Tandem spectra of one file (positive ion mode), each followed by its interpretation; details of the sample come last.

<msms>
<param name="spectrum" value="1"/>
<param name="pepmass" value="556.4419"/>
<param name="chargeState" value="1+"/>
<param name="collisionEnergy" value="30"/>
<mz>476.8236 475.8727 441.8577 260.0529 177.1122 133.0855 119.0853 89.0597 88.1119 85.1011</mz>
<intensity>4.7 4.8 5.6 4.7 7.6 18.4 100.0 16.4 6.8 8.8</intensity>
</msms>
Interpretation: Likely Octaethylene glycol monododecyl ether, CCCCCCCCCCCCOCCOCCOCCOCCOCCOCCOCCOCCO or a close isomer (C28H58O9, [M+NH4]+). Estimated probability 0.77. Elutes at 2.8 min.
Peak formulas, by exact mass: 85.1011 = C6H13+; 89.0597 = C4H9O2+; 119.0853 = C9H11+; 133.0855 = C6H13O3+; 177.1122 = C8H17O4+
Candidates for C28H58O9 [M+NH4]+, with the chance of each: Octaethylene glycol monododecyl ether, CCCCCCCCCCCCOCCOCCOCCOCCOCCOCCOCCOCCO, p=0.77; something else, p=0.23

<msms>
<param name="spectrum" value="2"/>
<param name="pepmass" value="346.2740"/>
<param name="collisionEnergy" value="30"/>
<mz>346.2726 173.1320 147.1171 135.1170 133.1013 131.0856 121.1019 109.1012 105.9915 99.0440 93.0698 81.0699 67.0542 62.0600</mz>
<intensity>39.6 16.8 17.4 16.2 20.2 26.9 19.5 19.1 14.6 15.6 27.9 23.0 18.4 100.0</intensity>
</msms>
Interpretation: Probably NAE 20:5, C22H35NO2, as [M+H]+. Estimated probability 0.82. The spectrum may be mixed. Elutes at 2.8 min.
Peak formulas, by exact mass: 62.0600 = C2H8NO+; 67.0542 = C5H7+; 81.0699 = C6H9+; 93.0698 = C7H9+; 99.0440 = C5H7O2+; 109.1012 = C8H13+; 121.1019 = C9H13+; 131.0856 = C10H11+; 133.1013 = C10H13+; 135.1170 = C10H15+; 147.1171 = C11H15+; 173.1320 = C13H17+; 346.2726 = C22H36NO2+ precursor

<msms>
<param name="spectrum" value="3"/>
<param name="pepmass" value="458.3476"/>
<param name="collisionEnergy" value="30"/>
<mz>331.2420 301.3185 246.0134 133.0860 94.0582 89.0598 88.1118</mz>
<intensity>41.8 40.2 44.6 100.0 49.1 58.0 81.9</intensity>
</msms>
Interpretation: Ion formula probably C25H48NO6+. Estimated probability 0.52. The spectrum may be mixed. Elutes at 2.7 min.

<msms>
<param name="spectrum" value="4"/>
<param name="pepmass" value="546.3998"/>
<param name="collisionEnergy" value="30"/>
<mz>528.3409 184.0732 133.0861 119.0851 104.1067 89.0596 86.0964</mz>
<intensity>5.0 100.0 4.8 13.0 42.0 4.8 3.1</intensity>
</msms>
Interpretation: Low-mass fragments fit 119.0851 C9H11+, 104.1067 C5H14NO+. No confident formula. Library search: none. The spectrum may be mixed. Elutes at 2.7 min.

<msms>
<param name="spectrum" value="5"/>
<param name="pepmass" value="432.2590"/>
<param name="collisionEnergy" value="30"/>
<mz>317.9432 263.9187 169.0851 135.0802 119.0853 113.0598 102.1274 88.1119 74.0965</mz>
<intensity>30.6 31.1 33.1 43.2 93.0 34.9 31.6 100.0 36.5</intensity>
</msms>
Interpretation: Ion formula probably C21H38NO8+. This spectrum alone may not be enough to confirm it. Estimated probability 0.50. The spectrum may be mixed. Elutes at 2.7 min.
Peak formulas, by exact mass: 113.0598 = C6H9O2+; 119.0853 = C9H11+; 135.0802 = C9H11O+; 169.0851 = C9H13O3+

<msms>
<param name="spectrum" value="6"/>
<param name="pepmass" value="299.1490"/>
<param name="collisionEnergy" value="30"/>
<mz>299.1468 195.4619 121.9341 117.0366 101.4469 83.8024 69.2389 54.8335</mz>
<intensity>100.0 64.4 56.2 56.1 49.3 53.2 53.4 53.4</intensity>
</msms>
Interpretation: Ion formula probably C15H23O6+. Another ion of the same compound would help confirm this. Some main peaks are unassigned, so the spectrum may be mixed. The spectrum may be mixed. Elutes at 2.7 min.

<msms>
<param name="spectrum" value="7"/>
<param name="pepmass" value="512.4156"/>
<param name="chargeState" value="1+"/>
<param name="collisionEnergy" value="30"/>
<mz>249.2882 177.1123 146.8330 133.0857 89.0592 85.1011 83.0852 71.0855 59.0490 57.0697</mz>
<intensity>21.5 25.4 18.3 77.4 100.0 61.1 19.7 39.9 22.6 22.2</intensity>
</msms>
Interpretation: Tentatively Dodecylheptaglycol, CCCCCCCCCCCCOCCOCCOCCOCCOCCOCCOCCO or a related isomer (C26H54O8, [M+NH4]+). Class: Organooxygen compounds. Estimated probability 0.51. Elutes at 2.8 min.
Peak formulas, by exact mass: 57.0697 = C4H9+; 59.0490 = C3H7O+; 71.0855 = C5H11+; 83.0852 = C6H11+; 85.1011 = C6H13+; 89.0592 = C4H9O2+; 133.0857 = C6H13O3+; 177.1123 = C8H17O4+
Candidates for C26H54O8 [M+NH4]+, with the chance of each: Dodecylheptaglycol, CCCCCCCCCCCCOCCOCCOCCOCCOCCOCCOCCO, p=0.51; something else, p=0.49

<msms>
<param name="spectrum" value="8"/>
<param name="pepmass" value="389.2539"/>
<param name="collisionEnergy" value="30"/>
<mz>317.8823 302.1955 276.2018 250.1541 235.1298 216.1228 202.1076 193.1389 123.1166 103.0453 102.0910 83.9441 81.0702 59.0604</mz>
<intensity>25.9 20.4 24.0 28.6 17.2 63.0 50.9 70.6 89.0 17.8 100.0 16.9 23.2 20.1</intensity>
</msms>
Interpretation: Low-mass fragments fit 123.1166 C9H15+, 102.0910 C5H12NO+, 59.0604 C2H7N2+. No confident formula. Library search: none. The spectrum may be mixed. Elutes at 2.8 min.

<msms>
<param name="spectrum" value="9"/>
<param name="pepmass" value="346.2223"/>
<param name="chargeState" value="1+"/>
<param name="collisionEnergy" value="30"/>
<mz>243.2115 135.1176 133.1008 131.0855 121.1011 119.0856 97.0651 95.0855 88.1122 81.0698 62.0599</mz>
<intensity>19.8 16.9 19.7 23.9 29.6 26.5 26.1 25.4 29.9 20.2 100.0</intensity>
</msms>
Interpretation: Ion formula probably C17H32NO6+. Estimated probability 0.72. The spectrum may be mixed. Elutes at 2.7 min.
Peak formulas, by exact mass: 62.0599 = C2H8NO+; 81.0698 = C6H9+; 88.1122 = C5H14N+; 95.0855 = C7H11+; 97.0651 = C6H9O+; 119.0856 = C9H11+; 121.1011 = C9H13+; 131.0855 = C10H11+; 133.1008 = C10H13+

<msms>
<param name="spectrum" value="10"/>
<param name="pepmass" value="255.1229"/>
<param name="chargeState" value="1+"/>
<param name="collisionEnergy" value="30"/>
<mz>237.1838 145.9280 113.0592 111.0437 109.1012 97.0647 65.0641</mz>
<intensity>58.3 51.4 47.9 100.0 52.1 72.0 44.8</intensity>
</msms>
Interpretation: Ion formula probably C13H19O5+. A better scan would help confirm this. Estimated probability 0.83. The spectrum may be mixed. Elutes at 2.8 min.
Peak formulas, by exact mass: 97.0647 = C6H9O+; 109.1012 = C8H13+; 111.0437 = C6H7O2+; 113.0592 = C6H9O2+

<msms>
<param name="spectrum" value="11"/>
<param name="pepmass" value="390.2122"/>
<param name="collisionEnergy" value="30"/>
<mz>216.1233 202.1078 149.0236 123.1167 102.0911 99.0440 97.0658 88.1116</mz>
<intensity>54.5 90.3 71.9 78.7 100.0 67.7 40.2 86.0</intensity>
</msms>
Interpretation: Ion formula probably C18H32NO8+. A better scan would help confirm this. Estimated probability 0.87. The spectrum may be mixed. Elutes at 2.8 min.
Peak formulas, by exact mass: 88.1116 = C5H14N+; 99.0440 = C5H7O2+; 102.0911 = C5H12NO+; 123.1167 = C9H15+; 149.0236 = C8H5O3+; 202.1078 = C9H16NO4+; 216.1233 = C10H18NO4+

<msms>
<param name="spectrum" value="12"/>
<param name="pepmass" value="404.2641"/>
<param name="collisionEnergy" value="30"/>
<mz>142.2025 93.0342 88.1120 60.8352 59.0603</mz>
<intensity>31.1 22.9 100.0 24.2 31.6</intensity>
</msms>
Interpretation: Ion formula probably C20H38NO7+. A better scan would help confirm this. Estimated probability 0.88. Elutes at 2.7 min.
Peak formulas, by exact mass: 88.1120 = C5H14N+; 93.0342 = C6H5O+

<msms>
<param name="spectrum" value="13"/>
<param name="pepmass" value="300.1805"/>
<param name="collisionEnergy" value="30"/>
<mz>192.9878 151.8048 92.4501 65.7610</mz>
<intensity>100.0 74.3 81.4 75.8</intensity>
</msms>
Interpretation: Ion formula probably C15H26NO5+. A better scan would help confirm this. Some main peaks are unassigned, so the spectrum may be mixed. Elutes at 2.7 min.

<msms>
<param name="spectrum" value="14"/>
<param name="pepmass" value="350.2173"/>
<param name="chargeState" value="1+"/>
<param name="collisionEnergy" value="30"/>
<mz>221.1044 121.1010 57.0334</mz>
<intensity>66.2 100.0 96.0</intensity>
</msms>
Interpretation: Ion formula probably C16H32NO7+. A better scan would help confirm this. Estimated probability 0.76. Elutes at 2.8 min.
Peak formulas, by exact mass: 57.0334 = C3H5O+; 121.1010 = C9H13+

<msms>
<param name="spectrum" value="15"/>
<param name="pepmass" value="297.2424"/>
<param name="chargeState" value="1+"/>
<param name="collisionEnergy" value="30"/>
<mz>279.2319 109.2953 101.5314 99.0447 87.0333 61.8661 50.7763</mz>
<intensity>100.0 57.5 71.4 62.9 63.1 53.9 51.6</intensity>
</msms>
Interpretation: C18H33O3+; most likely C18H32O3 as [M+H]+. No structure assigned. Some main peaks are unassigned, so the spectrum may be mixed. The spectrum may be mixed. Elutes at 2.7 min.

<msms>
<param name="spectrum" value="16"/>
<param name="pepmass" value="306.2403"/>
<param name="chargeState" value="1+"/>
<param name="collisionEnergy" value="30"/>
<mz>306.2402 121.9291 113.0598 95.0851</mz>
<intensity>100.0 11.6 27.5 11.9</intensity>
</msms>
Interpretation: A weak lead: NAE 15:1, C17H33NO2, [M+Na]+. Another ion of the same compound would help confirm this. Estimated probability 0.84. Elutes at 2.8 min.
Peak formulas, by exact mass: 95.0851 = C7H11+; 113.0598 = C6H9O2+; 306.2402 = C17H33NNaO2+ precursor

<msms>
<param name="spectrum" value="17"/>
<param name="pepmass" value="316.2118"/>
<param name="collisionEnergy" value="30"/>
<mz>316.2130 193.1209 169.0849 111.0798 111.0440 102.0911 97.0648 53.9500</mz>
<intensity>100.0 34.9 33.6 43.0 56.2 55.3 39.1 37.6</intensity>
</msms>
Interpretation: Ion formula C16H30NO5+; adduct and structure open. A better scan would help confirm this. Estimated probability 0.95. The spectrum may be mixed. Elutes at 2.8 min.
Peak formulas, by exact mass: 97.0648 = C6H9O+; 102.0911 = C5H12NO+; 111.0440 = C6H7O2+; 111.0798 = C7H11O+; 169.0849 = C9H13O3+; 316.2130 = C16H30NO5+ precursor

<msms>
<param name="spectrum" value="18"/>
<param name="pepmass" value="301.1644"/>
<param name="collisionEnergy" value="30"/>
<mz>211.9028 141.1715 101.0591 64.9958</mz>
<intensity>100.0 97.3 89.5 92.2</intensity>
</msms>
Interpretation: Ion formula C15H25O6+; adduct and structure open. Another ion of the same compound would help confirm this. Some main peaks are unassigned, so the spectrum may be mixed. Elutes at 2.7 min.

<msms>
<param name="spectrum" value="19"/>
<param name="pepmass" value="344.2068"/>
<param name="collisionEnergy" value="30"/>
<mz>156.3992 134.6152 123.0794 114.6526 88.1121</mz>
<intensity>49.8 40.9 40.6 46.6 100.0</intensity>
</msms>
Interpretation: Ion formula probably C17H30NO6+. Estimated probability 0.66. The spectrum may be mixed. Elutes at 2.7 min.
Peak formulas, by exact mass: 88.1121 = C5H14N+; 123.0794 = C8H11O+

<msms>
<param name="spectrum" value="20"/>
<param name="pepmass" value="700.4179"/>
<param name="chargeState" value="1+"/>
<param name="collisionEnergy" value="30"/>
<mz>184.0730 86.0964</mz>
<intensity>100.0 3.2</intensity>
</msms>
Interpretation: Tentative formulas, best first: C38H63KNO8+ 0.09. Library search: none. Elutes at 2.8 min.

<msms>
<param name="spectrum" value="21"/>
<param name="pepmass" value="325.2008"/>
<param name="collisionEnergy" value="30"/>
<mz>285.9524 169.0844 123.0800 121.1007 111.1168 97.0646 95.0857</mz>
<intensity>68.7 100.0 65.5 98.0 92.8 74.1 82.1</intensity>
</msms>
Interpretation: Ion formula probably C18H29O5+. Estimated probability 0.65. The spectrum may be mixed. Elutes at 2.7 min.
Peak formulas, by exact mass: 95.0857 = C7H11+; 97.0646 = C6H9O+; 111.1168 = C8H15+; 121.1007 = C9H13+; 123.0800 = C8H11O+

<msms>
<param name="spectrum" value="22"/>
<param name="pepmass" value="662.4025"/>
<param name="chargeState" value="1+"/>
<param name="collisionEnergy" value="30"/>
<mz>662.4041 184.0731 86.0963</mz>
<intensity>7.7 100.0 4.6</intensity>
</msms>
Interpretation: C33H61NO10P+; most likely C33H60NO10P as [M+H]+. No structure assigned. Estimated probability 0.90. Elutes at 2.7 min.
Peak formulas, by exact mass: 86.0963 = C5H12N+; 184.0731 = C5H15NO4P+; 662.4041 = C33H61NO10P+ precursor

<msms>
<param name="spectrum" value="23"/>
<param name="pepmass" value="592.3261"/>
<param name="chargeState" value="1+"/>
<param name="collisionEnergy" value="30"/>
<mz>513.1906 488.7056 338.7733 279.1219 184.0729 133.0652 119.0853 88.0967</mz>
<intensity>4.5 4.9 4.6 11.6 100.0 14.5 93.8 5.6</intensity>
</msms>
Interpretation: Low-mass fragments fit 119.0853 C9H11+. Tentative formulas, best first: C35H46NO7+ 0.34. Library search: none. Elutes at 2.7 min.

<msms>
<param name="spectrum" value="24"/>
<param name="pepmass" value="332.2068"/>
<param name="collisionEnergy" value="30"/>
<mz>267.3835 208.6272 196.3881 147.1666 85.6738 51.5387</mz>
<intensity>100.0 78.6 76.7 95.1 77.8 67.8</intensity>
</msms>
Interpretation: Ion formula probably C16H30NO6+. A better scan would help confirm this. Some main peaks are unassigned, so the spectrum may be mixed. The spectrum may be mixed. Elutes at 2.8 min.

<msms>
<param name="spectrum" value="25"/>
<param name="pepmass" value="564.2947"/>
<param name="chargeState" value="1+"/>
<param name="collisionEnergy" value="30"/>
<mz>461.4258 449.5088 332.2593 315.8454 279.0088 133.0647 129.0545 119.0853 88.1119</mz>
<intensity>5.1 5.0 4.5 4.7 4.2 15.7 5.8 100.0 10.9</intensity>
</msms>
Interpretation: Low-mass fragments fit 129.0545 C6H9O3+, 119.0853 C9H11+, 88.1119 C5H14N+. No confident formula. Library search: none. Elutes at 2.7 min.

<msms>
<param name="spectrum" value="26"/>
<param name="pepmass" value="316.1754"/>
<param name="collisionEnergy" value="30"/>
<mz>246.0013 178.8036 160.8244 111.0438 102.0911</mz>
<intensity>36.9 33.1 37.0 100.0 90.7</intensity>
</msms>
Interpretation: Ion formula probably C15H26NO6+. Estimated probability 0.72. The spectrum may be mixed. Elutes at 2.7 min.
Peak formulas, by exact mass: 102.0911 = C5H12NO+; 111.0438 = C6H7O2+

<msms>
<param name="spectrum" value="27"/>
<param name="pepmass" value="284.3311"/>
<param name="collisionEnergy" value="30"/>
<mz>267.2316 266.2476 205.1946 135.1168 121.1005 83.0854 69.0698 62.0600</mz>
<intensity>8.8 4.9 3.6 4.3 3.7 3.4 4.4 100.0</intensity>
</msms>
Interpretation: Ion formula probably C19H42N+. This spectrum alone may not be enough to confirm it. Some main peaks are unassigned, so the spectrum may be mixed. The spectrum may be mixed. Elutes at 2.7 min.

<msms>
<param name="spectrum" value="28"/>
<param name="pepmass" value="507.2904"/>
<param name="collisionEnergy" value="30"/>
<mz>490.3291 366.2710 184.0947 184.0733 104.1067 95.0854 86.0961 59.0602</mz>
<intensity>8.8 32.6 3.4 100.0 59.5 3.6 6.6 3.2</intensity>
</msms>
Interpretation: Precursor loses C2H8NO4P to 366.2710. Low-mass fragments fit 104.1067 C5H14NO+, 86.0961 C5H12N+. No confident formula. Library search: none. Elutes at 2.7 min.

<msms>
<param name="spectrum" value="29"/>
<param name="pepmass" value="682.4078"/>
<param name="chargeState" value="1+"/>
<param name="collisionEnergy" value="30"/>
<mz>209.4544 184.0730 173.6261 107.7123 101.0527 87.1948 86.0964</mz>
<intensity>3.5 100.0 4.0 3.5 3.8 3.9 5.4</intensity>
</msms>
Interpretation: Probably PS 30:4, C36H62NO10P, as [M+H-H2O]+. A better scan would help confirm this. Estimated probability 0.70. Elutes at 2.8 min.
Peak formulas, by exact mass: 86.0964 = C5H12N+; 184.0730 = C5H15NO4P+

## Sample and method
Instrument: Thermo Orbitrap ID-X Tribrid
Run type: pooled QC
Method: positive mode lipidomics, C18
This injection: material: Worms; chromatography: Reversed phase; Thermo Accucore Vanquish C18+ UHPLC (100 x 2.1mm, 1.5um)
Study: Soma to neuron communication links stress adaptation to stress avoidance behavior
